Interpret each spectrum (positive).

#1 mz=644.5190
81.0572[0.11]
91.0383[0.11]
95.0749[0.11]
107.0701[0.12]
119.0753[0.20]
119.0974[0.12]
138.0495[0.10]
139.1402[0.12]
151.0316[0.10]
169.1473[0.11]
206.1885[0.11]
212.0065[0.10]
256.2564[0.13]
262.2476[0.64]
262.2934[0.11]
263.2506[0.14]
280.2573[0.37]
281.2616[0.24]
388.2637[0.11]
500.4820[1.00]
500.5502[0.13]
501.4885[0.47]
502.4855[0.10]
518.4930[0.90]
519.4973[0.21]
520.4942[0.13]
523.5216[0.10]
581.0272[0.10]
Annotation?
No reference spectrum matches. No confident formula. Low-mass fragments fit 107.0701 C4H11O3+, 91.0383 C3H7O3+. It comes off at 7.5 min.

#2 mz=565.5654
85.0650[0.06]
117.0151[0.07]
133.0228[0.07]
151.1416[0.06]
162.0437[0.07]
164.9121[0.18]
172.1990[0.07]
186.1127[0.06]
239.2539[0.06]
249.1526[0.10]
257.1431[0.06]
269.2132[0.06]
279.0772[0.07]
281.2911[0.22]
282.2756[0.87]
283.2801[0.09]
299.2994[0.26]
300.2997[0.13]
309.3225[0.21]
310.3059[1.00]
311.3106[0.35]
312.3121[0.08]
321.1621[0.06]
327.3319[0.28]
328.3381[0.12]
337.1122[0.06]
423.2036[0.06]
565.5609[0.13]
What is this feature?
The ion is C36H73N2O2+. A better scan would help confirm this. Some main peaks are unassigned, so the spectrum may be mixed. It comes off at 10.6 min.

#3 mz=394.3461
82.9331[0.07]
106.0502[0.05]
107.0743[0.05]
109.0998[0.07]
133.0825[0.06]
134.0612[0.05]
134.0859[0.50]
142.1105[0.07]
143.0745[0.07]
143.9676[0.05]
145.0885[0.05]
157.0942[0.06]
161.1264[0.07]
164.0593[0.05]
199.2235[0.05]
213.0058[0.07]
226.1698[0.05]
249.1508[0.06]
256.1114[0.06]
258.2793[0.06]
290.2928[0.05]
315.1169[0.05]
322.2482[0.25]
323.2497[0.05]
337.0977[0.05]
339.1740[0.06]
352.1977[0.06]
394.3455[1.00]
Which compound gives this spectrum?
Ion formula probably C28H44N+. A better scan would help confirm this. It comes off at 9.7 min.

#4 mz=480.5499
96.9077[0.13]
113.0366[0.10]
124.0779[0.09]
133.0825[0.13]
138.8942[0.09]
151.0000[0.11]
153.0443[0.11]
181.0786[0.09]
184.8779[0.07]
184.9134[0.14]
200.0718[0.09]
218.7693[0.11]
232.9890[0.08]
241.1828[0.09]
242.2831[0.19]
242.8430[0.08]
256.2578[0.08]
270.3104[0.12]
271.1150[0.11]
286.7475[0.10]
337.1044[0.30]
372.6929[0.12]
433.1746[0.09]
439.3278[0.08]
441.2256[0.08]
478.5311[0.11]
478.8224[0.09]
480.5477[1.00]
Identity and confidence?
Ion formula probably C33H70N+. Some main peaks are unassigned, so the spectrum may be mixed. It comes off at 9.4 min.

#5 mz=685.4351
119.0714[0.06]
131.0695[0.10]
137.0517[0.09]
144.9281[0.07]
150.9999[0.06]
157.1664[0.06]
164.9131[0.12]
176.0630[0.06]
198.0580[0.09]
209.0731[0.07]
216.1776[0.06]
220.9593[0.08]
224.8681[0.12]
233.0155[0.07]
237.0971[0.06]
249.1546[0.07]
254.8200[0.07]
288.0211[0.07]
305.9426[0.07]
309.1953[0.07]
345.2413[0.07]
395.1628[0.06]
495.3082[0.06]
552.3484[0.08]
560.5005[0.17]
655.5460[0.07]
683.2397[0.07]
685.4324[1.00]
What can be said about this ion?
The ion is C42H63NaO4P+. Another ion of the same compound would help confirm this. It comes off at 11.1 min.

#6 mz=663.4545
91.0419[0.04]
130.1474[0.04]
175.0151[0.04]
189.9869[0.04]
204.0792[0.06]
206.8918[0.04]
216.9198[0.04]
285.8297[0.03]
377.3012[0.03]
438.8286[0.04]
439.2003[0.31]
440.2088[0.11] <C26H33O4P+•>
441.2042[0.05]
483.2003[0.04]
495.2666[0.94] <C30H40O4P+ loss of C12H24>
495.4030[0.03]
496.2706[0.34]
497.2696[0.12]
536.3033[0.03]
551.1636[0.03]
551.3293[1.00] <C34H48O4P+ loss of C8H16>
552.3344[0.32]
553.1535[0.04]
607.3920[0.44] <C38H56O4P+ loss of C4H8>
608.3947[0.23]
609.4020[0.07]
661.3062[0.04]
663.4556[0.14] <C42H64O4P+ precursor>
Identity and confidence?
[M+H]+ of C42H63O4P, probably Tris(2,4-di-tert-butylphenyl)phosphate, CC(C)(C)c1ccc(OP(=O)(Oc2ccc(C(C)(C)C)cc2C(C)(C)C)Oc2ccc(C(C)(C)C)cc2C(C)(C)C)c(C(C)(C)C)c1. Likely class: Organic phosphoric acids and derivatives. It comes off at 11.1 min.
Structure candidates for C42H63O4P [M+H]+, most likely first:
- Tris(2,4-di-tert-butylphenyl)phosphate, CC(C)(C)c1ccc(OP(=O)(Oc2ccc(C(C)(C)C)cc2C(C)(C)C)Oc2ccc(C(C)(C)C)cc2C(C)(C)C)c(C(C)(C)C)c1: 82%
- none of these: 18%

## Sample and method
Organism listed for the study: Porites
Mass spectrometer: maXis
Method: maXis QTOF
Dataset: Coral Interface Metabolomics
